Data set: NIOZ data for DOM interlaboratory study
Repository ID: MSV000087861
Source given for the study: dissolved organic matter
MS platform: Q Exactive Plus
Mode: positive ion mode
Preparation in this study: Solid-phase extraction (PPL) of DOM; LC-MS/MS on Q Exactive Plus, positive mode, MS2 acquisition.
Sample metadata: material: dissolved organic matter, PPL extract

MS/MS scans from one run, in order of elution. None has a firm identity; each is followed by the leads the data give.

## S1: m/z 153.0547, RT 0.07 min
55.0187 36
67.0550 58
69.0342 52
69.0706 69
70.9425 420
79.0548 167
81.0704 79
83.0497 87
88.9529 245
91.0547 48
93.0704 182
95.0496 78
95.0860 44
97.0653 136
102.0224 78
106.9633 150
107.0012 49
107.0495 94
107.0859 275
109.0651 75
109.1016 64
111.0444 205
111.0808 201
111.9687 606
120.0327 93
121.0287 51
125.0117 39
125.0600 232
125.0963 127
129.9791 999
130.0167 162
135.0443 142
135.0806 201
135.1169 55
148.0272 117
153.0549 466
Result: The ion is C8H9O3+. Much of the strong signal is not assigned to this ion.

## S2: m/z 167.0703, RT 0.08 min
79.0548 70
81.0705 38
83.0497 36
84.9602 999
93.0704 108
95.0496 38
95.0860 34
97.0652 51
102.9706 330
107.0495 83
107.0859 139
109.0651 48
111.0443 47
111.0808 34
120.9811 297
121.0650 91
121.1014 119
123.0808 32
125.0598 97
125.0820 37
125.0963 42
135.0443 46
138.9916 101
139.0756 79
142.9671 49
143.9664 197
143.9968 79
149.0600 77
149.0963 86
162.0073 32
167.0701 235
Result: C9H11O3+; most likely C9H10O3 as [M+H]+. No structure assigned. Much of the strong signal is not assigned to this ion.

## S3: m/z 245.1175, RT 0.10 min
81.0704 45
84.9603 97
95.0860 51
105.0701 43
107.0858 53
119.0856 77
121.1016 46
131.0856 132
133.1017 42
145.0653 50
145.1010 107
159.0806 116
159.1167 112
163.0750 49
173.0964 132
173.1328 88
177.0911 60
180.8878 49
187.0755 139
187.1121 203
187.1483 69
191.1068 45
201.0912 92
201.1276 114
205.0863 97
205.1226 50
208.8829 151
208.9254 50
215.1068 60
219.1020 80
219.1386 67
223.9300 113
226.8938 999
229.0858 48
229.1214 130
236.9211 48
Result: Ion formula probably C15H17O3+. Much of the strong signal is not assigned to this ion.

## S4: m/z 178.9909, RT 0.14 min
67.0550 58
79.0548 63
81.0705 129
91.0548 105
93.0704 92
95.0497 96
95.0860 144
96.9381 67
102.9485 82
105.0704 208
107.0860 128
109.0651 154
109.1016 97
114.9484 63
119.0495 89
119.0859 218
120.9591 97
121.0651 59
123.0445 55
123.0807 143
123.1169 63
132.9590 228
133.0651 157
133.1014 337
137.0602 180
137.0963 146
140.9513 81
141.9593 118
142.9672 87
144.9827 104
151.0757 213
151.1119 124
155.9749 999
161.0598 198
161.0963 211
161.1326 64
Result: Reads as inorganic or metal-containing ion.

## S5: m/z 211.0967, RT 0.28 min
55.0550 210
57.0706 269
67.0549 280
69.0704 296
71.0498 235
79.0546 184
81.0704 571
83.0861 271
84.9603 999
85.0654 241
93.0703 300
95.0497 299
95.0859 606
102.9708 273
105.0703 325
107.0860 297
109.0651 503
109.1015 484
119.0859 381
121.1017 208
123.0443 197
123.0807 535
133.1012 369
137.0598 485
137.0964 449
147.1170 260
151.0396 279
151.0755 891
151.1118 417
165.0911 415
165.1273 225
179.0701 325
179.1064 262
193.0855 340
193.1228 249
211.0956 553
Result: Neutral losses: H2O to 193.0855, CH2O2 to 165.0911, C2H4O2 to 151.0755, C2H2O3 to 137.0964. Fragments with one fitting formula: 151.1118 C10H15O+, 137.0964 C9H13O+, 133.1012 C10H13+, 123.0807 C8H11O+, 123.0443 C7H7O2+, 121.1017 C9H13+, 119.0859 C9H11+, 109.1015 C8H13+, 109.0651 C7H9O+, 107.0860 C8H11+, 105.0703 C8H9+, 95.0859 C7H11+, 95.0497 C6H7O+, 93.0703 C7H9+, 85.0654 C5H9O+, 83.0861 C6H11+, 81.0704 C6H9+, 79.0546 C6H7+, 71.0498 C4H7O+, 69.0704 C5H9+, 67.0549 C5H7+. No formula scored well. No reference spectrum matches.

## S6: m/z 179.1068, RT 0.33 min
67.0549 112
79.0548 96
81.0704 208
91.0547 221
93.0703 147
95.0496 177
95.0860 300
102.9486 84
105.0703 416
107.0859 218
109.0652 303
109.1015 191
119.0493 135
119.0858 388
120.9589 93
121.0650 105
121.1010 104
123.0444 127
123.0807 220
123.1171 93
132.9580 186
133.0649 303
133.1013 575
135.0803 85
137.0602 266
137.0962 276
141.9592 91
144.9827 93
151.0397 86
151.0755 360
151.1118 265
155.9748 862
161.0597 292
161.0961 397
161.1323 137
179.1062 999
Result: The ion is C11H15O2+.
Peaks:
- 67.0549: C5H7+
- 79.0548: C6H7+
- 81.0704: C6H9+ (loss of C5H6O2)
- 91.0547: C7H7+ (loss of C4H8O2)
- 93.0703: C7H9+ (loss of C4H6O2)
- 95.0496: C6H7O+ (loss of C5H8O)
- 95.0860: C7H11+ (loss of C4H4O2)
- 105.0703: C8H9+ (loss of C3H6O2)
- 107.0859: C8H11+ (loss of C3H4O2)
- 109.0652: C7H9O+ (loss of C4H6O)
- 109.1015: C8H13+ (loss of C3H2O2)
- 119.0493: C8H7O+ (loss of C3H8O)
- 119.0858: C9H11+ (loss of C2H4O2)
- 121.0650: C8H9O+ (loss of C3H6O)
- 121.1010: C9H13+ (loss of C2H2O2)
- 123.0444: C7H7O2+ (loss of C4H8)
- 123.0807: C8H11O+ (loss of C3H4O)
- 123.1171: C9H15+ (loss of C2O2)
- 133.0649: C9H9O+ (loss of C2H6O)
- 133.1013: C10H13+ (loss of CH2O2)
- 135.0803: C9H11O+ (loss of C2H4O)
- 137.0602: C8H9O2+ (loss of C3H6)
- 137.0962: C9H13O+ (loss of C2H2O)
- 151.0755: C9H11O2+ (loss of C2H4)
- 151.1118: C10H15O+ (loss of CO)
- 161.0961: C11H13O+ (loss of H2O)
- 179.1062: C11H15O2+ precursor

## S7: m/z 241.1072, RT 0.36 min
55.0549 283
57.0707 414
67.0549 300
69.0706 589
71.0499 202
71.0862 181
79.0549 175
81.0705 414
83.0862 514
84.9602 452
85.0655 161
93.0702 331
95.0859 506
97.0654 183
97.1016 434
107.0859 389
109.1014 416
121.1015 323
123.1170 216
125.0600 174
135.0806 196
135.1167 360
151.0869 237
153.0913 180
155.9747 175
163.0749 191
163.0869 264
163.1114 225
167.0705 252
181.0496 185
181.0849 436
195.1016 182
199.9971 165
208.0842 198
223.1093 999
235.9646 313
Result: Ion formula probably C12H17O5+.
Peaks:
- 55.0549: C4H7+
- 57.0707: C4H9+
- 67.0549: C5H7+
- 69.0706: C5H9+
- 71.0499: C4H7O+
- 71.0862: C5H11+
- 79.0549: C6H7+
- 81.0705: C6H9+
- 83.0862: C6H11+
- 85.0655: C5H9O+
- 93.0702: C7H9+
- 95.0859: C7H11+
- 97.0654: C6H9O+
- 97.1016: C7H13+
- 107.0859: C8H11+
- 109.1014: C8H13+
- 121.1015: C9H13+
- 123.1170: C9H15+
- 125.0600: C7H9O2+
- 135.0806: C9H11O+
- 135.1167: C10H15+
- 153.0913: C9H13O2+ (loss of C3H4O3)
- 163.0749: C10H11O2+ (loss of C2H6O3)
- 163.1114: C11H15O+ (loss of CH2O4)
- 167.0705: C9H11O3+ (loss of C3H6O2)
- 181.0496: C9H9O4+ (loss of C3H8O)
- 195.1016: C11H15O3+ (loss of CH2O2)

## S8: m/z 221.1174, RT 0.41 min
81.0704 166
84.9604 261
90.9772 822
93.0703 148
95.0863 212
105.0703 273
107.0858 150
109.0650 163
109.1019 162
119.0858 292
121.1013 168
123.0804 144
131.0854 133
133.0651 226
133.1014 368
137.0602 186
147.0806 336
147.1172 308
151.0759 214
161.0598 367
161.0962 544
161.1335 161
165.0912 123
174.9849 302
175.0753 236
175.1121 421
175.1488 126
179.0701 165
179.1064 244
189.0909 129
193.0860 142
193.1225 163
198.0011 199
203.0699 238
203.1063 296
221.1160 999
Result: Neutral losses: H2O to 203.1063, CH2O2 to 175.1121, C2H4O2 to 161.0962, C2H2O3 to 147.1172. Fragments with one fitting formula: 161.0962 C11H13O+, 151.0759 C9H11O2+, 147.1172 C11H15+, 147.0806 C10H11O+, 137.0602 C8H9O2+, 133.1014 C10H13+, 123.0804 C8H11O+, 121.1013 C9H13+, 119.0858 C9H11+, 109.1019 C8H13+, 109.0650 C7H9O+, 107.0858 C8H11+, 105.0703 C8H9+, 95.0863 C7H11+, 93.0703 C7H9+, 81.0704 C6H9+. No formula scored well. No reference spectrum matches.

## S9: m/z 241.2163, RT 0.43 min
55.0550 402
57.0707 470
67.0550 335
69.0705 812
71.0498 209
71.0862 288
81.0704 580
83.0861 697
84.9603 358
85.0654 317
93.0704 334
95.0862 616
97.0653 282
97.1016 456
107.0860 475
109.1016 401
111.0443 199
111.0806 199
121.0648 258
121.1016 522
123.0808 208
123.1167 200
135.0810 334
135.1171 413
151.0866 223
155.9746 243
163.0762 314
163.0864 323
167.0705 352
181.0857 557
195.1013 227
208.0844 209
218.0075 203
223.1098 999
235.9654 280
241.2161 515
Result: C15H29O2+; most likely C15H28O2 as [M+H]+. No structure assigned.
Peaks:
- 55.0550: C4H7+
- 57.0707: C4H9+
- 67.0550: C5H7+
- 69.0705: C5H9+
- 71.0498: C4H7O+
- 71.0862: C5H11+
- 81.0704: C6H9+
- 83.0861: C6H11+
- 85.0654: C5H9O+
- 93.0704: C7H9+
- 95.0862: C7H11+
- 97.0653: C6H9O+
- 97.1016: C7H13+
- 107.0860: C8H11+
- 109.1016: C8H13+
- 111.0806: C7H11O+
- 121.1016: C9H13+
- 123.0808: C8H11O+
- 123.1167: C9H15+
- 241.2161: C15H29O2+ precursor

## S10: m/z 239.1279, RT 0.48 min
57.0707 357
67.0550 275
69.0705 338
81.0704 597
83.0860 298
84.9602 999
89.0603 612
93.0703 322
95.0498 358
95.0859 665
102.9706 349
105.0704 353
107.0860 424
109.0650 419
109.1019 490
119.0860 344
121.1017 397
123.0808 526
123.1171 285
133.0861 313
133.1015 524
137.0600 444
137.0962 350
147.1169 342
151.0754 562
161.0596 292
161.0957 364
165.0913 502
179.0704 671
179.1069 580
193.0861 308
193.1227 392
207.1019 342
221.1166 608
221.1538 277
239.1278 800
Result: C13H19O4+; most likely C13H18O4 as [M+H]+. No structure assigned.
Peaks:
- 57.0707: C4H9+
- 67.0550: C5H7+
- 69.0705: C5H9+
- 81.0704: C6H9+
- 83.0860: C6H11+
- 89.0603: C4H9O2+
- 93.0703: C7H9+
- 95.0498: C6H7O+
- 95.0859: C7H11+
- 105.0704: C8H9+
- 107.0860: C8H11+
- 109.0650: C7H9O+
- 109.1019: C8H13+
- 119.0860: C9H11+
- 121.1017: C9H13+
- 123.0808: C8H11O+
- 123.1171: C9H15+
- 133.0861: C6H13O3+
- 133.1015: C10H13+
- 137.0600: C8H9O2+
- 137.0962: C9H13O+
- 147.1169: C11H15+ (loss of C2H4O4)
- 151.0754: C9H11O2+ (loss of C4H8O2)
- 161.0596: C10H9O2+ (loss of C3H10O2)
- 161.0957: C11H13O+ (loss of C2H6O3)
- 165.0913: C10H13O2+ (loss of C3H6O2)
- 179.0704: C10H11O3+ (loss of C3H8O)
- 179.1069: C11H15O2+ (loss of C2H4O2)
- 193.0861: C11H13O3+ (loss of C2H6O)
- 193.1227: C12H17O2+ (loss of CH2O2)
- 207.1019: C12H15O3+ (loss of CH4O)
- 239.1278: C13H19O4+ precursor

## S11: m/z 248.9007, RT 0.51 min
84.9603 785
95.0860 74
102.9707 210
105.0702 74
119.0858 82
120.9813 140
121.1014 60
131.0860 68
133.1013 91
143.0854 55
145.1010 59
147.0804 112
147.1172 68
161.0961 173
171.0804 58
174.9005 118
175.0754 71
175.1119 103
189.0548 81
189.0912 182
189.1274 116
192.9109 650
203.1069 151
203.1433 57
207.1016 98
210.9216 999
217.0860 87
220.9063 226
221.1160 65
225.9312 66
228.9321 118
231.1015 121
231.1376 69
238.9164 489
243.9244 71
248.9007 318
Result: Neutral losses: CO to 220.9063, C2H2O3 to 174.9005. No formula scored well. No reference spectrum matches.

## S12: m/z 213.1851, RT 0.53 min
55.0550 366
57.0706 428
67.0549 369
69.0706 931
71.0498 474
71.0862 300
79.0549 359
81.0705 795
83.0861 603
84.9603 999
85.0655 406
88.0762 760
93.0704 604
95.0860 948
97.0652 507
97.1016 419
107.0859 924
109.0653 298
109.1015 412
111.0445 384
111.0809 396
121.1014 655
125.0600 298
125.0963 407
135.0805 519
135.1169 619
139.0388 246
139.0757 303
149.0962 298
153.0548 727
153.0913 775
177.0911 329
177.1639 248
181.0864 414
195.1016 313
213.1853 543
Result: C13H25O2+; most likely C13H24O2 as [M+H]+. No structure assigned.
Peaks:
- 55.0550: C4H7+
- 57.0706: C4H9+
- 67.0549: C5H7+
- 69.0706: C5H9+
- 71.0498: C4H7O+
- 71.0862: C5H11+
- 79.0549: C6H7+
- 81.0705: C6H9+
- 83.0861: C6H11+
- 85.0655: C5H9O+
- 93.0704: C7H9+
- 95.0860: C7H11+
- 97.0652: C6H9O+
- 97.1016: C7H13+
- 107.0859: C8H11+
- 109.0653: C7H9O+
- 109.1015: C8H13+
- 111.0809: C7H11O+
- 125.0963: C8H13O+ (loss of C5H12O)
- 135.1169: C10H15+ (loss of C3H10O2)
- 177.1639: C13H21+ (loss of 2 H2O)
- 213.1853: C13H25O2+ precursor

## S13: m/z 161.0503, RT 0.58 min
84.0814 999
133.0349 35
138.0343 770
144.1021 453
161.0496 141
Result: Fragments with one fitting formula: 84.0814 C5H10N+. Commonly read as 84.0814 (lysine or pipecolate immonium), though other structures fit. No formula scored well. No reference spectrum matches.

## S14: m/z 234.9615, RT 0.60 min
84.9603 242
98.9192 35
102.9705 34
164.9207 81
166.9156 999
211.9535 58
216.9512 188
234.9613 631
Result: Reads as inorganic or metal-containing ion.

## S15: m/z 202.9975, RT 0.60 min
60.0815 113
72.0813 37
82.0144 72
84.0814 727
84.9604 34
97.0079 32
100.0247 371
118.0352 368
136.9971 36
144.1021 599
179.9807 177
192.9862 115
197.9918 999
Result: Reads as magnesium adduct ion (MgC4H7N2O4S+).

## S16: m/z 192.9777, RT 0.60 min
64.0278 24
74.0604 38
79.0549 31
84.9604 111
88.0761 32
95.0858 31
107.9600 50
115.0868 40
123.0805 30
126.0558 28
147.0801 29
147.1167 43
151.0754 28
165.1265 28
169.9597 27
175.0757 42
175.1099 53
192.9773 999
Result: No formula scored well. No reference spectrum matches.
